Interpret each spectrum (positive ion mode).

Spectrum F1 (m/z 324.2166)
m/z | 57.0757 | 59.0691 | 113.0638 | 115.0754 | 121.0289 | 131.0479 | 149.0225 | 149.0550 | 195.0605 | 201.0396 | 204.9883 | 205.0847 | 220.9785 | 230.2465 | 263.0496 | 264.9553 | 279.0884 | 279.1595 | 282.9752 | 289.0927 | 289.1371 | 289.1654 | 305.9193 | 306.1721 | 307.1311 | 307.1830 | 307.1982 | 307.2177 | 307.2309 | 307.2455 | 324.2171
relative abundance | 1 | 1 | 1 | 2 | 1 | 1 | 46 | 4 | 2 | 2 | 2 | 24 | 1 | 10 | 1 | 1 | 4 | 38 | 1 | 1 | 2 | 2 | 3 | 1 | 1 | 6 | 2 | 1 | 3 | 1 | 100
label | - | - | - | C6H11O2+ | - | - | C8H5O3+ (loss of C10H25NO) | - | - | - | - | - | - | - | - | - | - | C16H23O4+ (loss of C2H7N) | - | - | - | - | - | - | - | - | - | - | - | - | C18H30NO4+ precursor
Result: C18H30NO4+; most likely C18H26O4 as [M+NH4]+. No structure assigned. Eluted at 0.9 min.
Chance of each structure for C18H26O4 [M+NH4]+: Dipentyl phthalate, CCCCCOC(=O)c1ccccc1C(=O)OCCCCC (30%) | something else (70%)

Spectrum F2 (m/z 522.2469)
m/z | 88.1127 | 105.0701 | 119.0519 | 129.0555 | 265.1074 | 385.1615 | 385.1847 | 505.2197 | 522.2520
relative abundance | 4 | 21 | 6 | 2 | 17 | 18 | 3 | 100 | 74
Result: Mass differences fit NH3 to 505.2197. Low-mass fragments fit 105.0701 C8H9+. Tentative formulas, best first: C25H41NNaO7S+ (score 0.42, explains 90%); C25H36N3O9+ (score 0.14, explains 84%); C26H40N3O4S2+ (score 0.09, explains 90%). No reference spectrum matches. Eluted at 1.0 min.

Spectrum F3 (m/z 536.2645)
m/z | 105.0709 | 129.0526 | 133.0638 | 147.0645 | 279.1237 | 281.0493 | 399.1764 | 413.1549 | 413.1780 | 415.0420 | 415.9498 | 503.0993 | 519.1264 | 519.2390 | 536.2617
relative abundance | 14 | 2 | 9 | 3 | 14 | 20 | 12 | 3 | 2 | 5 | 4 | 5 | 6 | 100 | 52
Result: Mass differences fit NH3 to 519.2390. Tentative formulas, best first: C29H39NNaO7+ (score 0.10, explains 73%). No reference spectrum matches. Eluted at 1.2 min.

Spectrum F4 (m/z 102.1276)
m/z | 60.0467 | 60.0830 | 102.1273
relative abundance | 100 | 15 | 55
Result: Ion formula probably C6H16N+. Eluted at 1.2 min.

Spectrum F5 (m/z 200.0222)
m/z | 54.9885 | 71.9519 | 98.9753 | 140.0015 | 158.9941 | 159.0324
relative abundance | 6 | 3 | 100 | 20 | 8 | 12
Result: Likely calcium adduct ion: CaC6H10NO4+. Eluted at 1.2 min.

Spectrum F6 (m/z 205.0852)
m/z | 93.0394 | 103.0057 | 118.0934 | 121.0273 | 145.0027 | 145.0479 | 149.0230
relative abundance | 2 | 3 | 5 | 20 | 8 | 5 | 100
label | - | - | - | C7H5O2+ (loss of C5H8O) | - | - | C8H5O3+ (loss of C4H8)
Result: Likely Monobutyl phthalate, CCCCOC(=O)c1ccccc1C(=O)O or a close isomer (C12H14O4, [M+H-H2O]+). Class: Benzene and substituted derivatives. Eluted at 1.3 min.
Chance of each structure for C12H14O4 [M+H-H2O]+: Monobutyl phthalate, CCCCOC(=O)c1ccccc1C(=O)O (47%) | something else (53%)

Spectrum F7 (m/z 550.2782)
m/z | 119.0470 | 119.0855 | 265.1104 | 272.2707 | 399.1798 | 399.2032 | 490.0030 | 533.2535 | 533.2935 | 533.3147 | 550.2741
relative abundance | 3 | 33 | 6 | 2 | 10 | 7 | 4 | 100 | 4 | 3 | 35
label | - | C9H11+ | - | - | C23H27O6+ (loss of C9H13NO) | - | - | C32H37O7+ (loss of NH3) | - | - | C32H40NO7+ precursor
Result: Ion formula probably C32H40NO7+. Eluted at 1.3 min.

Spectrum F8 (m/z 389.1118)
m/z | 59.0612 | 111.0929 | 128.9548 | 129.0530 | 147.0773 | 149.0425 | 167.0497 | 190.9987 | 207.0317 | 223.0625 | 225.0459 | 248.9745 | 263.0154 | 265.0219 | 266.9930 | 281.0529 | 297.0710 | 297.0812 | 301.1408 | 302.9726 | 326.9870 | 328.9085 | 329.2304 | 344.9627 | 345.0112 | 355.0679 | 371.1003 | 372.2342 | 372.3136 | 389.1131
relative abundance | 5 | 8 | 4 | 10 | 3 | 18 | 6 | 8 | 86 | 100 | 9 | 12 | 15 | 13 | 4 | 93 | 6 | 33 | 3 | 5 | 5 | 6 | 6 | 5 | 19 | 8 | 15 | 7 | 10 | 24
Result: Reads as siloxane background ion. Eluted at 1.4 min.

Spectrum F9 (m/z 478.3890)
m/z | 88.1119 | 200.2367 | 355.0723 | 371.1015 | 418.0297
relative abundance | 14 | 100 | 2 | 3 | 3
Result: Low-mass fragments fit 88.1119 C5H14N+. Tentative formulas, best first: C29H52NO4+ (score 0.41, explains 66%). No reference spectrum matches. Eluted at 1.4 min.

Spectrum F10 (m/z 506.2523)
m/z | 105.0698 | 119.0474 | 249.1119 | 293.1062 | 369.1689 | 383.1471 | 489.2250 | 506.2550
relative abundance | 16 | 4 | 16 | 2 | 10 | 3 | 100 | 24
label | C8H9+ | - | C14H17O4+ | - | C22H25O5+ (loss of C8H11NO) | - | C30H33O6+ (loss of NH3) | C30H36NO6+ precursor
Result: Ion formula probably C30H36NO6+. Eluted at 1.5 min.

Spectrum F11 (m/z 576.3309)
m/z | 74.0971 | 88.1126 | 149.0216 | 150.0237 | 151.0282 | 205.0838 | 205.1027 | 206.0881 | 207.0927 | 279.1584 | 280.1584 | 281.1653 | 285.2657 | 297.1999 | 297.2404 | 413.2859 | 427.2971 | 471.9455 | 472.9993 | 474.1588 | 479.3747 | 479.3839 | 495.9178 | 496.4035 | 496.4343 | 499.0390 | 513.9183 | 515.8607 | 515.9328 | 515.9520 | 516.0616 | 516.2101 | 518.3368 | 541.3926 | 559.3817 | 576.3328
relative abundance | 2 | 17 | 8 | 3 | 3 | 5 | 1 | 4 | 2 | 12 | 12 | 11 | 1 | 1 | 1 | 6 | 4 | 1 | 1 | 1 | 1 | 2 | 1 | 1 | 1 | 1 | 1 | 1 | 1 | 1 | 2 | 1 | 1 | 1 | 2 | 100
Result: Low-mass fragments fit 88.1126 C5H14N+, 74.0971 C4H12N+. Formula: undetermined. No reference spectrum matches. Eluted at 1.6 min.

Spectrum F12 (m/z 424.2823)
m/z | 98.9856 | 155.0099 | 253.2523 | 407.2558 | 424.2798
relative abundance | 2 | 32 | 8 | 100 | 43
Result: Mass differences fit NH3 to 407.2558. Tentative formulas, best first: C20H43NO6P+ (score 0.63, explains 84%); C25H39NNaO3+ (score 0.23, explains 86%). Assuming C20H43NO6P+: main product ions: 407.2558 C20H40O6P+, 253.2523 C17H33O+, 155.0099 C3H8O5P+. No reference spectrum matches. Eluted at 1.6 min.

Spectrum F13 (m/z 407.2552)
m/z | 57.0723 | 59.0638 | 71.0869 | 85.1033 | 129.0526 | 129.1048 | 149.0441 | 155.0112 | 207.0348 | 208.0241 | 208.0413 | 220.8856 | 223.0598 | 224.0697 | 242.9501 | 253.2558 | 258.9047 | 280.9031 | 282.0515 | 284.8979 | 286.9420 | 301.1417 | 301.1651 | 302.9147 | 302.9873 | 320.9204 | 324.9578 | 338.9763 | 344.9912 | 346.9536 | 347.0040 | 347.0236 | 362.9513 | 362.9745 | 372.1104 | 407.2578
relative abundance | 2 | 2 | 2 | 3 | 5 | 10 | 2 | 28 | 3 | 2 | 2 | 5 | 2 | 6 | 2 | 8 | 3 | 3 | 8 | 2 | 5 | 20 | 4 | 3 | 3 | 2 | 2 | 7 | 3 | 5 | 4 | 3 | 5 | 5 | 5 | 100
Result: Ion formula probably C20H40O6P+. A better scan would help confirm this. Eluted at 1.7 min.

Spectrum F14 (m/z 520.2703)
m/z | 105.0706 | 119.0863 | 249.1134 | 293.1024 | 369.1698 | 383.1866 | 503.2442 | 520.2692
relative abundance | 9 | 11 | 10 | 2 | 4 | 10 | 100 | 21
label | C8H9+ | C9H11+ | C14H17O4+ | - | - | C23H27O5+ (loss of C8H11NO) | C31H35O6+ (loss of NH3) | C31H38NO6+ precursor
Result: Ion formula probably C31H38NO6+. Eluted at 1.7 min.

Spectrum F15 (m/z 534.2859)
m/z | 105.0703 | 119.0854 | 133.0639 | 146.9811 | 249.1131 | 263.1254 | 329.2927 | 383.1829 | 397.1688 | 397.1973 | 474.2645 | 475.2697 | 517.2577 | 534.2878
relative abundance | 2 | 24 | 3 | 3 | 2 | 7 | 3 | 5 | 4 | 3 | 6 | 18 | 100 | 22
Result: Mass differences fit NH3 to 517.2577. Low-mass fragments fit 119.0854 C9H11+. Tentative formulas, best first: C27H45NNaO6S+ (score 0.18, explains 97%). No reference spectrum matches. Eluted at 1.9 min.

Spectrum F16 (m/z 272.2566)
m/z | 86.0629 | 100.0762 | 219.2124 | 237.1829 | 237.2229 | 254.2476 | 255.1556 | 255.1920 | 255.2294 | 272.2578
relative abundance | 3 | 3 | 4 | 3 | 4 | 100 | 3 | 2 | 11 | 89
label | - | - | C16H27+ (loss of 2 H2O + NH3) | - | C16H29O+ (loss of H2O + NH3) | C16H32NO+ (loss of H2O) | - | - | C16H31O2+ (loss of NH3) | C16H34NO2+ precursor
Result: Ion formula probably C16H34NO2+. Eluted at 1.9 min.

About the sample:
Run type: standard
Material: lipid standards
Method: positive mode QTOF
Dataset: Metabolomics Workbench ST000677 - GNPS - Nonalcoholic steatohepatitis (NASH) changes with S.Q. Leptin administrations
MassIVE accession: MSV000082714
